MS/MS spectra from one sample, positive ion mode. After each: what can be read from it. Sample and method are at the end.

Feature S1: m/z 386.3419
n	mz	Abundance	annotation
1	55.055	4
2	57.070	4
3	60.045	9	C2H6NO+
4	67.055	2
5	69.070	7	C5H9+
6	71.086	3
7	81.070	4
8	83.086	5	C6H11+
9	85.028	1
10	85.101	1
11	95.086	4	C7H11+
12	97.065	1
13	97.101	4
14	105.070	100	C8H9+
15	107.085	2
16	109.101	3
17	111.117	2
18	121.101	2
19	122.096	74	C8H12N+
20	122.966	1
21	135.116	2
22	145.067	1
23	148.076	5	C9H10NO+
24	149.132	2
25	190.122	2
26	204.138	2
27	260.201	1
28	338.379	2
29	368.388	11
30	386.342	76	precursor
Result: A weak lead: FA 18:1 amide of phenethylamine, C26H43NO, [M+H]+. Estimated probability 0.52. Eluted at 7.1 min.

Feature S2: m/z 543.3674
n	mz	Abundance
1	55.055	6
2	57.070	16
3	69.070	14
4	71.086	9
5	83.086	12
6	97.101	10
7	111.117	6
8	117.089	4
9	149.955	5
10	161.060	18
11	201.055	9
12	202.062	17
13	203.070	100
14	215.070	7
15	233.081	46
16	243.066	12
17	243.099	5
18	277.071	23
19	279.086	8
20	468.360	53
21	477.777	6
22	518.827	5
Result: Candidate ion formulas, none certain: C33H51O6+ (88% of fragment height). If C33H51O6+: assigned ions: 279.086 C14H15O6+, 277.071 C14H13O6+, 243.066 C14H11O4+, 233.081 C13H13O4+, 215.070 C13H11O3+, 203.070 C12H11O3+, 201.055 C12H9O3+, 161.060 C10H9O2+, 111.117 C8H15+, 97.101 C7H13+, 83.086 C6H11+, 71.086 C5H11+, 69.070 C5H9+, 57.070 C4H9+, 55.055 C4H7+. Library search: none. Eluted at 7.0 min.

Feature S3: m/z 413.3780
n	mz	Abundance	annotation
1	57.070	18	C4H9+
2	69.070	22	C5H9+
3	71.086	19	C5H11+
4	76.040	19
5	81.070	25	C6H9+
6	83.086	20	C6H11+
7	95.086	31	C7H11+
8	97.101	20	C7H13+
9	105.070	22	C8H9+
10	107.086	14	C8H11+
11	109.101	23	C8H13+
12	111.117	13	C8H15+
13	119.086	12	C9H11+
14	121.101	14	C9H13+
15	123.117	11	C9H15+
16	133.101	25	C10H13+
17	135.117	20	C10H15+
18	145.101	16	C11H13+
19	147.117	28	C11H15+
20	149.133	20	C11H17+
21	159.117	40	C12H15+
22	161.133	23	C12H17+
23	173.133	14	C13H17+
24	175.148	13	C13H19+
25	177.128	13	C12H17O+
26	189.164	10	C14H21+
27	191.142	8	C13H19O+
28	199.148	14	C15H19+
29	201.164	19	C15H21+
30	213.164	16	C16H21+
31	215.180	16	C16H23+
32	227.180	8	C17H23+
33	255.210	12	C19H27+
34	339.271	13
35	395.369	71
36	413.380	100	precursor
Result: Composition C29H49O+; not identified further. Likely class: Steroids and steroid derivatives. Estimated probability 0.99. Eluted at 7.5 min.
Candidates, with the chance of each: 0.30 CCC(CCC(C)C1CCC2C3CC(O)C4(O)CC(O)CCC4(C)C3CCC12C)C(C)C as [M+H-2H2O]+; 0.07 CCC(CCC(C)C1CCC2C3C(O)CC4(O)CC(O)CCC4(C)C3CCC12C)C(C)C as [M+H-2H2O]+; 0.04 Ikshusterol, CCC(CCC(C)C1CCC2C3C(O)C=C4CC(O)CCC4(C)C3CCC12C)C(C)C as [M+H-H2O]+; 0.59 none of these

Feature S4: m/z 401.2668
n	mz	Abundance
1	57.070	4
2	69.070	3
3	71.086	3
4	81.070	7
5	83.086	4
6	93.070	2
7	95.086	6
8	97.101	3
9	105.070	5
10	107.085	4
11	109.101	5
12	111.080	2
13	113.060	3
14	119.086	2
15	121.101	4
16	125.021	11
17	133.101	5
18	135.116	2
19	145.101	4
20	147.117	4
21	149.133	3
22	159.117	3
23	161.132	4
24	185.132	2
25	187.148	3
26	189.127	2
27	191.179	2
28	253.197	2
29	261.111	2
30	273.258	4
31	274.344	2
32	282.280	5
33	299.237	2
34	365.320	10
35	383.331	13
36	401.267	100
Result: By mass alone: 161.132 C12H17+, 159.117 C12H15+, 149.133 C11H17+, 147.117 C11H15+, 145.101 C11H13+, 135.116 C10H15+, 133.101 C10H13+, 121.101 C9H13+, 119.086 C9H11+, 113.060 C6H9O2+, 111.080 C7H11O+, 109.101 C8H13+, 107.085 C8H11+, 105.070 C8H9+, 97.101 C7H13+, 95.086 C7H11+, 93.070 C7H9+, 83.086 C6H11+, 81.070 C6H9+, 71.086 C5H11+, 69.070 C5H9+, 57.070 C4H9+. Formula: undetermined. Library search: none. Eluted at 6.3 min.

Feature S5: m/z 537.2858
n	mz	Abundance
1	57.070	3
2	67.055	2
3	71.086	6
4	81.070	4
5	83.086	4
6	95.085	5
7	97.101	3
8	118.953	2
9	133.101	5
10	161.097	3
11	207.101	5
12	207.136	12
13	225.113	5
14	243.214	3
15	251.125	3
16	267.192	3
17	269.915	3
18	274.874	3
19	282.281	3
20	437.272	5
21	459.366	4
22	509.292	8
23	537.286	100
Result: Neutral losses: CO to 509.292. By mass alone: 97.101 C7H13+, 95.085 C7H11+, 83.086 C6H11+, 81.070 C6H9+, 71.086 C5H11+, 57.070 C4H9+. Formula: undetermined. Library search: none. Eluted at 6.8 min.

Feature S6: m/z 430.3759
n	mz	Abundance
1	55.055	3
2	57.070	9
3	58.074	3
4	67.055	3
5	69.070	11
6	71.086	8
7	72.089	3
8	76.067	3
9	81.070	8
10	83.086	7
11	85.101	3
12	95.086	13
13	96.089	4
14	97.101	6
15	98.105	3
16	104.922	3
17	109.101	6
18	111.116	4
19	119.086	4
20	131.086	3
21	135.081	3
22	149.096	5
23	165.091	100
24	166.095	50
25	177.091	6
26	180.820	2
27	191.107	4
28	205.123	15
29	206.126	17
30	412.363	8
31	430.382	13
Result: Ion formula probably C29H49O2+. What was isolated is the M+1 isotope of that ion. Estimated probability 0.72. Eluted at 7.1 min.

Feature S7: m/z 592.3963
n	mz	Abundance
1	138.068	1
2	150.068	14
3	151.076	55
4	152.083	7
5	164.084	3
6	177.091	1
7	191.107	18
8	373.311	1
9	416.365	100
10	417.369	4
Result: Neutral losses: C6H8O6 to 416.365. By mass alone: 151.076 C9H11O2+. Candidate ion formulas, none certain: C32H54N3O7+ (100% of fragment height). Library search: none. Eluted at 7.1 min.

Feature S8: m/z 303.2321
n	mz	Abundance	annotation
1	57.070	6	C4H9+
2	69.070	8	C5H9+
3	71.049	6	C4H7O+
4	81.070	23	C6H9+
5	83.086	8	C6H11+
6	93.070	10	C7H9+
7	95.086	20	C7H11+
8	105.070	10	C8H9+
9	107.086	10	C8H11+
10	109.065	7	C7H9O+
11	109.101	16	C8H13+
12	119.086	18	C9H11+
13	121.101	12	C9H13+
14	123.117	13	C9H15+
15	124.076	25
16	131.086	5	C10H11+
17	133.101	13	C10H13+
18	135.117	9	C10H15+
19	145.102	9	C11H13+
20	147.116	14	C11H15+
21	149.096	5	C10H13O+
22	159.117	14	C12H15+
23	161.133	11	C12H17+
24	173.133	9	C13H17+
25	175.148	8	C13H19+
26	180.102	100
27	187.149	5	C14H19+
28	189.164	9	C14H21+
29	227.180	6	C17H23+ (C3H8O2 lost)
30	229.159	6	C16H21O+ (C4H10O lost)
31	229.195	23	C17H25+ (C3H6O2 lost)
32	233.154	6	C15H21O2+ (C5H10 lost)
33	247.170	8	C16H23O2+ (C4H8 lost)
34	267.211	6	C20H27+ (2 H2O lost)
35	285.221	13	C20H29O+ (H2O lost)
36	303.233	73	precursor
Result: Composition C20H31O2+; not identified further. Estimated probability 1.00. Eluted at 4.5 min.

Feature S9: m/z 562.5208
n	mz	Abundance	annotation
1	60.045	100	C2H6NO+
2	67.055	6	C5H7+
3	71.086	8	C5H11+
4	81.070	13	C6H9+
5	83.086	11	C6H11+
6	95.086	15	C7H11+
7	97.101	8	C7H13+
8	262.253	28	C18H32N+
9	263.236	11
10	280.263	49	C18H34NO+
11	298.276	11
12	306.281	6
13	324.292	10
Result: A weak lead: Cer 36:2;O3, C36H69NO4, [M+H-H2O]+. Estimated probability 0.54. Eluted at 7.8 min.

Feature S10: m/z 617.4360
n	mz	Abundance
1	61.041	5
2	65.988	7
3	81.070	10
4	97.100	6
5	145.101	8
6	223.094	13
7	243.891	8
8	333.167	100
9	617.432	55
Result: By mass alone: 145.101 C11H13+, 81.070 C6H9+. Formula: undetermined. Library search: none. Eluted at 7.6 min.

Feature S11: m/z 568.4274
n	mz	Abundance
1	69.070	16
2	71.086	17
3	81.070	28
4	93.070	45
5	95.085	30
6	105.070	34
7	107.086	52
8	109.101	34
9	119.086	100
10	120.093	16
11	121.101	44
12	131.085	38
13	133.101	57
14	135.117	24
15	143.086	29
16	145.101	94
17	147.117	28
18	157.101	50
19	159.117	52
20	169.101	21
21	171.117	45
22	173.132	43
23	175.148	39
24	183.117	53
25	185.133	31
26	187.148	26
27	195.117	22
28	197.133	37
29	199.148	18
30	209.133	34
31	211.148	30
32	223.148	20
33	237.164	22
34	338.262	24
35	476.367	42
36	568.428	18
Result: By mass alone: 173.132 C13H17+, 171.117 C13H15+, 169.101 C13H13+, 159.117 C12H15+, 157.101 C12H13+, 147.117 C11H15+, 145.101 C11H13+, 143.086 C11H11+, 135.117 C10H15+, 133.101 C10H13+, 131.085 C10H11+, 121.101 C9H13+, 119.086 C9H11+, 109.101 C8H13+, 107.086 C8H11+, 105.070 C8H9+, 95.085 C7H11+, 93.070 C7H9+, 81.070 C6H9+, 71.086 C5H11+, 69.070 C5H9+. Candidate ion formulas, none certain: C36H59NO2P+ (100% of fragment height). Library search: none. Eluted at 7.3 min.

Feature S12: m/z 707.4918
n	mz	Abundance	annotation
1	71.086	7	C5H11+
2	73.029	22	C3H5O2+
3	83.086	4	C6H11+
4	85.101	3	C6H13+
5	89.060	9	C4H9O2+
6	97.102	5	C7H13+
7	117.055	4	C5H9O3+
8	121.065	5	C8H9O+
9	125.096	4	C8H13O+
10	227.128	6	C12H19O4+
11	230.152	3
12	335.167	15	C13H28NaO8+
13	409.208	5
14	487.724	4
15	707.492	100	precursor
Result: C35H72NaO12+; most likely C35H72O12 as [M+Na]+. No structure assigned. Likely class: Organooxygen compounds. This ion alone may not settle the call. Estimated probability 0.86. Eluted at 6.0 min.

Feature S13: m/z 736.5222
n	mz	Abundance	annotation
1	60.045	62	C2H6NO+
2	136.076	14	C8H10NO+
3	137.060	25	C8H9O2+
4	142.086	18	C7H12NO2+
5	154.086	66	C8H12NO2+
6	155.071	10	C8H11O3+
7	172.097	53	C8H14NO3+
8	188.940	7
9	190.108	8	C8H16NO4+
10	538.447	27	C32H60NO5+
11	556.457	100	C32H62NO6+
12	574.461	14	C36H62O5+•
13	658.696	9
Result: C38H74NO12+; most likely C38H73NO12 as [M+H]+. No structure assigned. Estimated probability 0.77. Eluted at 6.6 min.

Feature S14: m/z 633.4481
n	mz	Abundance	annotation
1	52.076	4
2	95.086	7	C7H11+
3	211.094	100	C9H16NaO4+
4	445.343	13	C30H46NaO+
5	633.451	92	precursor
Result: Ion formula probably C39H62NaO5+. This ion alone may not settle the call. Estimated probability 0.76. Eluted at 7.5 min.

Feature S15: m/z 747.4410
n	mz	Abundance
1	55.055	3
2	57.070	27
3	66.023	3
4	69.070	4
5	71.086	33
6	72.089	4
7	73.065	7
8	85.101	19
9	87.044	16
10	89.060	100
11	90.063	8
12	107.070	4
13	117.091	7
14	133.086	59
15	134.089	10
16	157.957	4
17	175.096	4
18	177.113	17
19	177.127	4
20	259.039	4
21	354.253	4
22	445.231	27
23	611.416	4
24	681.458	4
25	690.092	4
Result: By mass alone: 133.086 C6H13O3+, 117.091 C6H13O2+, 89.060 C4H9O2+, 87.044 C4H7O2+, 85.101 C6H13+, 73.065 C4H9O+, 71.086 C5H11+, 57.070 C4H9+. Formula: undetermined. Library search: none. Eluted at 5.9 min.

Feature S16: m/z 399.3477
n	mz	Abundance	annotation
1	55.055	12	C4H7+
2	57.070	18	C4H9+
3	67.055	18	C5H7+
4	69.070	62	C5H9+
5	71.086	24	C5H11+
6	81.070	52	C6H9+
7	83.086	30	C6H11+
8	93.070	30	C7H9+
9	95.086	76	C7H11+
10	97.065	24	C6H9O+
11	97.101	21	C7H13+
12	105.070	13	C8H9+
13	107.085	32	C8H11+
14	109.102	61	C8H13+
15	111.117	15	C8H15+
16	119.085	24	C9H11+
17	121.101	38	C9H13+
18	123.117	22	C9H15+
19	125.096	12	C8H13O+
20	133.102	14	C10H13+
21	135.117	40	C10H15+
22	144.080	28
23	145.101	15	C11H13+
24	149.133	15	C11H17+
25	159.117	16	C12H15+
26	161.133	16	C12H17+
27	163.149	17	C12H19+
28	176.164	13
29	181.122	14	C11H17O2+
30	185.133	14	C14H17+
31	199.147	15
32	217.196	29	C16H25+
33	255.211	100
34	284.023	13
35	285.257	30	C21H33+
36	381.316	41
Result: C24H47O4+; most likely C24H46O4 as [M+H]+. No structure assigned. Estimated probability 0.82. Eluted at 6.9 min.
Candidates for C24H46O4 [M+H]+, with the chance of each: 0.07 Dilauroyl peroxide, CCCCCCCCCCCC(=O)OOC(=O)CCCCCCCCCCC; 0.04 CCCCCCCCCCCCCCCCC(C)(O)CC1(C)OC(=O)CC1O; 0.89 none of these

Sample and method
Species: Homo sapiens
Acquired on: Q Exactive
Extract: ethanol-water (9:1)
Clinical group: Staphylococcus aureus device infection
Method: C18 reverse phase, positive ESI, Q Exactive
Material: feces swab
Treatment: bacteriophage therapy with antibiotics
Time: day 22
Dataset: Bacteriophage
